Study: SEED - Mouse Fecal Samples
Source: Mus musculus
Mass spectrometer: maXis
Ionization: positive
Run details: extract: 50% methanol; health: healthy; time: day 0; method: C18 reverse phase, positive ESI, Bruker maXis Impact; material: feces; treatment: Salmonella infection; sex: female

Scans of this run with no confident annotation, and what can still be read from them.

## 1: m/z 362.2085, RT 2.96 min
114.0560:63[C5H8NO2+] 116.0717:345[C5H10NO2+] 117.0729:57 120.0815:999[C8H10N+] 121.0850:95 131.0462:65[C4H7N2O3+] 201.1391:183[C13H17N2+ (C6H11NO4 lost)] 202.1252:78[C13H16NO+ (C6H12N2O3 lost)] 230.1189:79[C14H16NO2+ (C5H12N2O2 lost)] 247.1456:387[C14H19N2O2+ (C5H9NO2 lost)]
-> Tentatively Val-Phe-Pro, CC(C)C(N)C(=O)NC(Cc1ccccc1)C(=O)N1CCCC1C(=O)O or a related isomer (C19H27N3O4, [M+H]+). Likely class: Carboxylic acids and derivatives. Estimated probability 0.52.
Ranked candidates for C19H27N3O4 [M+H]+: Val-Phe-Pro, CC(C)C(N)C(=O)NC(Cc1ccccc1)C(=O)N1CCCC1C(=O)O, p=7%; Phe-Val-Pro, CC(C)C(NC(=O)C(N)Cc1ccccc1)C(=O)N1CCCC1C(=O)O, p=5%; something else, p=88%

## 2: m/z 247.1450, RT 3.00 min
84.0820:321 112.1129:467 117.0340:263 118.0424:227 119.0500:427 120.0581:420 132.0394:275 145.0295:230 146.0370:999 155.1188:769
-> Candidate ion formulas, none certain: C14H19N2O2+ 0.71. Under C14H19N2O2+: peaks explained: 155.1188 C8H15N2O+, 145.0295 C9H5O2+, 119.0500 C8H7O+, 117.0340 C8H5O+, 112.1129 C7H14N+, 84.0820 C5H10N+.

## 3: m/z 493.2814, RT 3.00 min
119.0500:77[C8H7O+] 155.1189:234[C8H15N2O+] 214.1920:77[C11H24N3O+] 229.2032:202[C11H25N4O+] 251.0708:219 265.0868:720[C17H13O3+] 266.0902:141 322.1445:74 464.2545:133[C27H34N3O4+ (CH3N lost)] 493.2806:999[C28H37N4O4+ (precursor)]
-> Tentatively O=C1C2c3cc(ccc3OC2c2ccc(O)cc2)C2CC(O)=NCCCN1CCCCNCCCN2 or a related isomer (C28H36N4O4, [M+H]+). Likely class: 2-arylbenzofuran flavonoids. Estimated probability 0.51.
Ranked candidates for C28H36N4O4 [M+H]+: O=C1C2c3cc(ccc3OC2c2ccc(O)cc2)C2CC(O)=NCCCN1CCCCNCCCN2, p=35%; O=C1CC2NCCCNCCCCN(CCCN1)C(=O)C=Cc1ccc(O)c(c1)Oc1ccc2cc1, p=12%; O=C1CC2NCCCNCCCCN(CCCN1)C(=O)C1c3c(cccc32)OC1c1ccc(O)cc1, p=11%; O=C1CC2NCCCCNCCCN(CCCN1)C(=O)C1c3cc2ccc3OC1c1ccc(O)cc1, p=6%; something else, p=36%

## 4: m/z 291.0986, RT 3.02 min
130.0662:552[C9H8N+ (C5H7NO5 lost)] 132.0809:355[C9H10N+ (C5H5NO5 lost)] 142.0658:154[C10H8N+ (C4H7NO5 lost)] 146.0616:183[C9H8NO+ (C5H7NO4 lost)] 159.0920:999[C10H11N2+ (C4H4O5 lost)] 170.0604:397[C11H8NO+ (C3H7NO4 lost)] 185.0723:580[C11H9N2O+ (C3H6O4 lost)] 188.0719:309[C11H10NO2+ (C3H5NO3 lost)] 200.0720:112[C12H10NO2+ (C2H5NO3 lost)] 227.0815:226[C13H11N2O2+ (CH2O2 + H2O lost)]
-> Tentatively Malonyltryptophan, O=C(O)CC(=O)NC(Cc1c[nH]c2ccccc12)C(=O)O (C14H14N2O5, [M+H]+). Likely class: Carboxylic acids and derivatives. Estimated probability 0.66.
Ranked candidates for C14H14N2O5 [M+H]+: Malonyltryptophan, O=C(O)CC(=O)NC(Cc1c[nH]c2ccccc12)C(=O)O, p=66%; something else, p=34%

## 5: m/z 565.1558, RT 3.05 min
325.0721:558[C18H13O6+] 337.0716:453[C19H13O6+] 349.0718:568 379.0822:881 391.0827:868 409.0925:999 427.1028:665[C22H19O9+ (C4H10O5 lost)] 433.0922:378[C24H17O8+ (C2H12O6 lost)] 481.1136:401[C25H21O10+ (CH8O4 lost)] 511.1234:539[C26H23O11+ (3 H2O lost)]
-> Ion formula C26H29O14+; adduct and structure open. Likely class: Flavonoids. Estimated probability 1.00.

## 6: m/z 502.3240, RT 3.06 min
72.0829:139 86.0964:340[C5H12N+] 143.1194:611[C7H15N2O+] 171.1136:999[C8H15N2O2+] 185.1660:382[C10H21N2O+] 213.1591:172 225.1604:195[C12H21N2O2+] 233.1519:186[C10H21N2O4+] 270.1819:586[C13H24N3O3+] 499.2510:134
-> Ion C23H44N5O7+, likely [M+H]+ of C23H43N5O7; structure open. Estimated probability 0.70.

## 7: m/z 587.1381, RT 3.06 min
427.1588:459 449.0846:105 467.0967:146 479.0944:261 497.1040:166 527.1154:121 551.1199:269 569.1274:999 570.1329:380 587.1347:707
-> Losses from the precursor: H2O to 569.1274, 2 H2O to 551.1199.

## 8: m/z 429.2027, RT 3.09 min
86.0982:357[C5H12N+] 116.0725:317[C5H10NO2+] 159.0926:999[C10H11N2+] 170.0612:560[C11H8NO+] 181.1338:510[C10H17N2O+] 187.0873:168[C11H11N2O+] 199.1449:220[C10H19N2O2+] 229.1559:291[C11H21N2O3+] 284.2309:197 312.2270:259
-> Ion formula probably C23H29N2O6+. This scan alone may not settle the call. Estimated probability 0.76.

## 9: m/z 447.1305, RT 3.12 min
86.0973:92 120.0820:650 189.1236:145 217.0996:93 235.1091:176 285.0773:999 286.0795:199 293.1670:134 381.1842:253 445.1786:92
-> Losses from the precursor: C6H10O5 to 285.0773. Low-mass fragments fit 120.0820 C8H10N+, 86.0973 C5H12N+.

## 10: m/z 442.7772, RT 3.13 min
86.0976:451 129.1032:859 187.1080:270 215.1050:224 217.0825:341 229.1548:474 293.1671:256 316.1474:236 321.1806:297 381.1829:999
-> Low-mass fragments fit 86.0976 C5H12N+.

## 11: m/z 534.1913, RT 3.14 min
146.1667:318[C7H20N3+] 147.0456:353[C9H7O2+] 204.1029:534[C12H14NO2+] 205.1074:83 219.1029:125[C13H15O3+] 221.1286:126[C12H17N2O2+] 275.1768:491[C16H23N2O2+] 276.1786:85 292.2028:999[C16H26N3O2+] 293.2066:220
-> Ion C25H32N3O8S+, likely [M+H]+ of C25H31N3O8S; structure open. Likely class: Organic sulfuric acids and derivatives. Estimated probability 0.88.
Ranked candidates for C25H31N3O8S [M+H]+: O=C(C=Cc1ccc(O)cc1)NCCCCNCCCNC(=O)C=Cc1ccc(O)c(OS(=O)(=O)O)c1 (in silico), p=12%; O=C(C=Cc1ccc(O)cc1)NCCCCNCCCNC(=O)C=Cc1ccc(OS(=O)(=O)O)c(O)c1 (in silico), p=5%; something else, p=83%

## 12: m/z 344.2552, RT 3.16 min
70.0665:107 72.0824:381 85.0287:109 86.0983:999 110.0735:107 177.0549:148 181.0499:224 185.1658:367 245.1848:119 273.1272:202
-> Ion formula probably C17H34N3O4+. This scan alone may not settle the call.

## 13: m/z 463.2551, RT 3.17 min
70.0669:148 120.0816:257[C8H10N+] 147.0447:95[C9H7O2+] 159.0907:114 207.1138:85[C11H15N2O2+] 229.1551:999[C11H21N2O3+] 230.1597:78 285.0778:107 332.1674:82[C22H22NO2+ (CH13N3O4 lost)] 416.2629:80
-> Ion C23H35N4O6+, likely [M+H]+ of C23H34N4O6; structure open. Likely class: Polypeptides. Estimated probability 0.88.
Ranked candidates for C23H34N4O6 [M+H]+: CCC(C)C(NC(=O)C1CCCN1C(=O)C(CO)NC(=O)C(N)Cc1ccccc1)C(=O)O (in silico), p=11%; CC(C)CC(NC(=O)C1CCCN1C(=O)C(CO)NC(=O)C(N)Cc1ccccc1)C(=O)O (in silico), p=5%; something else, p=84%

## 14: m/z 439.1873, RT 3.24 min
147.0445:746[C9H7O2+] 201.0553:999[C12H9O3+] 204.1034:434[C12H14NO2+] 206.1192:210[C12H16NO2+] 256.0616:555[C14H10NO4+ (C10H17NO2 lost)] 291.0674:247[C18H11O4+ (C6H16N2O2 lost)] 323.0924:957[C19H15O5+ (C5H12N2O lost)] 324.0954:261 422.1588:394 439.1868:257[C24H27N2O6+ (precursor)]
-> Ion C24H27N2O6+, likely [M+H]+ of C24H26N2O6; structure open. Estimated probability 0.74.

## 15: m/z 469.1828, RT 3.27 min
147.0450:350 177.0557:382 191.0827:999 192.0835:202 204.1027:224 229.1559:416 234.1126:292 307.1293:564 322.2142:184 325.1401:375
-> Losses from the precursor: C6H10O5 to 307.1293.

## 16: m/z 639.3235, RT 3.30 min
116.0718:294[C5H10NO2+] 263.1407:999[C14H19N2O3+] 265.1560:314[C14H21N2O3+] 279.1354:338[C14H19N2O4+] 293.1513:347[C15H21N2O4+] 295.1659:702[C15H23N2O4+] 313.1764:514[C15H25N2O5+] 323.1618:486[C16H23N2O5+] 331.1879:380[C15H27N2O6+] 341.1719:281[C16H25N2O6+]
-> Ion formula probably C30H47N4O11+. Estimated probability 0.64.
Ranked candidates for C30H46N4O11 [M+H]+: CC(C)CC(NC(=O)C(NCC(=O)C(O)C(O)C(O)CO)C(C)O)C(=O)NC(Cc1ccccc1)C(=O)N1CCCC1C(=O)O (in silico), p=14%; something else, p=86%

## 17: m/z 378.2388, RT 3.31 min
72.0836:239 86.0975:999[C5H12N+] 103.0555:122[C8H7+] 110.0715:110[C5H8N3+] 120.0829:486 121.0857:146 166.0870:131[C9H12NO2+] 176.1065:112 185.1656:833[C10H21N2O+ (C10H11NO3 lost)] 219.1510:125[C13H19N2O+ (C7H13NO3 lost)]
-> Tentatively Val-Ile-Phe, CCC(C)C(NC(=O)C(N)C(C)C)C(=O)NC(Cc1ccccc1)C(=O)O or a related isomer (C20H31N3O4, [M+H]+). Likely class: Polypeptides. Estimated probability 0.52.
Ranked candidates for C20H31N3O4 [M+H]+: Val-Leu-Phe, CC(C)CC(NC(=O)C(N)C(C)C)C(=O)NC(Cc1ccccc1)C(=O)O, p=19%; Val-Ile-Phe, CCC(C)C(NC(=O)C(N)C(C)C)C(=O)NC(Cc1ccccc1)C(=O)O, p=8%; something else, p=73%

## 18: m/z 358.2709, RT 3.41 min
86.0976:999[C5H12N+] 137.0593:64 147.0452:125[C9H7O2+] 175.0438:102 181.0488:107 199.1809:240[C11H23N2O+ (C7H13NO3 lost)] 207.0659:158 227.1747:81 245.1856:185 255.0188:89
-> Ion C18H36N3O4+, likely [M+H]+ of C18H35N3O4; structure open. This scan alone may not settle the call. Estimated probability 0.76.
Ranked candidates for C18H35N3O4 [M+H]+: Leu-leu-leu, CC(C)CC(N)C(=O)NC(CC(C)C)C(=O)NC(CC(C)C)C(=O)O, p=28%; Ile-Ile-Ile, CCC(C)C(N)C(=O)NC(C(=O)NC(C(=O)O)C(C)CC)C(C)CC, p=10%; Leu-Ile-Leu, CCC(C)C(NC(=O)C(N)CC(C)C)C(=O)NC(CC(C)C)C(=O)O, p=8%; Leu-Ile-Ile, CCC(C)C(NC(=O)C(NC(=O)C(N)CC(C)C)C(C)CC)C(=O)O, p=5%; Leu-Leu-Ile, CCC(C)C(NC(=O)C(CC(C)C)NC(=O)C(N)CC(C)C)C(=O)O, p=4%; something else, p=45%

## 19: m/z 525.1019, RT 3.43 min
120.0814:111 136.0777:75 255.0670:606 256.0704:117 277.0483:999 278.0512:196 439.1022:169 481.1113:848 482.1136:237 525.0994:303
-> Losses from the precursor: CO2 to 481.1113, C3H2O3 to 439.1022. Low-mass fragments fit 136.0777 C8H10NO+, 120.0814 C8H10N+.

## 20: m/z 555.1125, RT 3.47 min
116.0719:73 147.1185:65[C11H15+] 151.0386:124[C6H8NaO3+] 285.0760:163 307.0575:999[C16H12NaO5+] 308.0647:154 469.1069:83 511.1211:407[C24H24NaO11+ (CO2 lost)] 512.1258:108 555.1101:328[C25H24NaO13+ (precursor)]
-> Ion C25H24NaO13+, likely [M+Na]+ of C25H24O13; structure open. Estimated probability 0.85.

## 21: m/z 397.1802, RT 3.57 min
147.0691:27 148.0773:106[C9H10NO+] 176.1080:131[C11H14NO+] 188.1083:37 192.1041:28 192.1392:206[C12H18NO+] 216.1395:202[C14H18NO+ (C5H11NO4S lost)] 217.1445:28 234.1498:999[C14H20NO2+ (C5H9NO3S lost)] 235.1529:169
-> Ion formula probably C19H29N2O5S+. Estimated probability 0.56.

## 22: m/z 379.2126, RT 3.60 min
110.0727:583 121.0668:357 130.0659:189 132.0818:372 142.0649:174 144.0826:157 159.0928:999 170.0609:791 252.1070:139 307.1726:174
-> Ion formula C21H31O6+; adduct and structure open. This scan alone may not settle the call. Some main peaks are unassigned, so the spectrum may be mixed.

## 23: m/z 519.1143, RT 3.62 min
86.0981:21 107.0500:22 153.0193:18 166.0875:16 199.1811:24 271.0612:999[C15H11O5+] 272.0645:173 273.0760:139[C15H13O5+] 274.0780:20 277.1189:21
-> [M+H]+ of C24H22O13; probably O=C(O)CC(=O)OCC1OC(Oc2cc(O)c3c(=O)cc(-c4ccc(O)cc4)oc3c2)C(O)C(O)C1O or a near isomer. Estimated probability 0.82.

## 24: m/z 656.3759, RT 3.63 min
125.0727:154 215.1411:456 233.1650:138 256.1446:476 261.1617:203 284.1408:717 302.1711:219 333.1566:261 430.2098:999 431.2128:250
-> Low-mass fragments fit 125.0727 C6H9N2O+.

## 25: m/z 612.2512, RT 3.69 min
126.0229:206[C2H8NO3S+] 177.0558:488[C10H9O3+] 253.1978:188[C19H25+] 307.2419:168[C23H31+] 478.2645:984[C22H40NO10+ (C4H6OS2 lost)] 479.2658:304 552.2292:160[C24H42NO9S2+ (C2H4O2 lost)] 570.2414:999[C24H44NO10S2+ (C2H2O lost)] 571.2442:314 588.2521:378
-> Ion C26H46NO11S2+, likely [M+H]+ of C26H45NO11S2; structure open. Likely class: Steroids and steroid derivatives. This scan alone may not settle the call. Estimated probability 0.74.

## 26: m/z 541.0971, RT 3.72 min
271.0609:265 272.0645:40 293.0429:999[C15H10NaO5+] 294.0454:195 309.0102:45 345.0297:39 455.0952:135[C21H20NaO10+ (C3H2O3 lost)] 456.0988:34 497.1039:50 541.0951:300[C24H22NaO13+ (precursor)]
-> [M+Na]+ of C24H22O13; probably Malonylgenistin, O=C(O)CC(=O)OCC1OC(Oc2cc(O)c3c(=O)c(-c4ccc(O)cc4)coc3c2)C(O)C(O)C1O or a near isomer. Estimated probability 0.75.
Ranked candidates for C24H22O13 [M+Na]+: Malonylgenistin, O=C(O)CC(=O)OCC1OC(Oc2cc(O)c3c(=O)c(-c4ccc(O)cc4)coc3c2)C(O)C(O)C1O, p=23%; O=C(O)CC(=O)OCC1OC(Oc2cc(O)c3c(=O)cc(-c4ccc(O)cc4)oc3c2)C(O)C(O)C1O, p=16%; something else, p=61%

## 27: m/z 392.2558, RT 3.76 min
86.0975:400[C5H12N+] 120.0820:999[C8H10N+] 121.0669:78 121.0853:167 132.0860:77 202.1236:99[C13H16NO+ (C8H18N2O3 lost)] 233.1659:208[C14H21N2O+ (C7H13NO3 lost)] 234.1672:81 261.1619:90[C15H21N2O2+ (C6H13NO2 lost)] 315.0234:93
-> Tentatively Phe-Leu-Ile, CCC(C)C(NC(=O)C(CC(C)C)NC(=O)C(N)Cc1ccccc1)C(=O)O or a related isomer (C21H33N3O4, [M+H]+). Likely class: Polypeptides. Estimated probability 0.52.

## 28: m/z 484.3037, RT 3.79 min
86.0973:129[C5H12N+] 110.0720:208[C5H8N3+] 116.0719:138[C5H10NO2+] 120.0818:205[C8H10N+] 156.0802:131 233.1674:333[C14H21N2O+] 420.2859:218 438.3037:131 466.2921:306[C24H40N3O6+ (H2O lost)] 484.3027:999[C24H42N3O7+ (precursor)]
-> Ion formula probably C24H42N3O7+. This scan alone may not settle the call. Estimated probability 0.69.

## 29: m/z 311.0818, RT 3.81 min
92.0507:217[C6H6N+ from *c1ccc(N)cc1] 108.0453:405[C6H6NO+] 154.0623:114[C6H8N3O2+ from *Nc1cc(OC)nc(OC)n1] 155.0699:62 156.0123:370[C6H6NO2S+ from *S(=O)(=O)c1ccc(N)cc1] 156.0777:999[C6H10N3O2+ from *Nc1cc(OC)nc(OC)n1] 173.0596:89 218.0236:88[C6H8N3O4S+ from *S(=O)(=O)Nc1cc(OC)nc(OC)n1] 245.1038:118[C12H13N4O2+ (H2O2S lost)] 311.0818:150[C12H15N4O4S+ (precursor)]
-> [M+H]+ of C12H14N4O4S, probably Sulfadimethoxine, COc1cc(NS(=O)(=O)c2ccc(N)cc2)nc(OC)n1. Likely class: Benzene and substituted derivatives. Estimated probability 0.79.
Ranked candidates for C12H14N4O4S [M+H]+: Sulfadimethoxine, COc1cc(NS(=O)(=O)c2ccc(N)cc2)nc(OC)n1, p=79%; sulphamoprine, COc1cc(OC)nc(NS(=O)(=O)c2ccc(N)cc2)n1, p=9%; Sulfadoxine, COc1ncnc(NS(=O)(=O)c2ccc(N)cc2)c1OC, p=5%; something else, p=7%

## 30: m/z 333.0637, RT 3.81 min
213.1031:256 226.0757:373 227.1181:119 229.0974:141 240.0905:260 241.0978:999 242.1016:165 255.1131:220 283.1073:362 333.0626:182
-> Ion formula C12H14N4NaO4S+; adduct and structure open. This ion alone may not settle the call.
